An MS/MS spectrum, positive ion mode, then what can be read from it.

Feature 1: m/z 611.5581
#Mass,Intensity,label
97.103,4,
111.116,4,C8H15+
121.100,4,C9H13+
149.130,6,
171.141,4,
223.131,4,C13H19O3+
247.242,15,C18H31+
264.270,8,
265.254,15,C18H33O+
266.258,5,
282.276,6,
283.264,49,C18H35O2+
301.290,5,C22H37+
311.295,100,C20H39O2+
312.297,21,
592.561,9,
594.571,7,
595.576,5,
609.481,12,
609.555,4,
Annotation: Best ion formula, uncertain: C38H75O5+. Estimated probability 0.57. RT = 12.6 min.
Candidates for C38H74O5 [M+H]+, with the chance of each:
(18-ethoxy-18-oxooctadecan-7-yl) 12-hydroxyoctadecanoate, CCCCCCC(O)CCCCCCCCCCC(=O)OC(CCCCCC)CCCCCCCCCCC(=O)OCC, p=13%
2-(2-hexadecanoyloxyethoxy)ethyl octadecanoate, CCCCCCCCCCCCCCCCCC(=O)OCCOCCOC(=O)CCCCCCCCCCCCCCC, p=8%
not listed, p=79%

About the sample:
Mass spectrometer: maXis
Study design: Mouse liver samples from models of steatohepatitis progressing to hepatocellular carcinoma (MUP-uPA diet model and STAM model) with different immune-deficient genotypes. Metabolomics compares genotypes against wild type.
Run type: blank
Project: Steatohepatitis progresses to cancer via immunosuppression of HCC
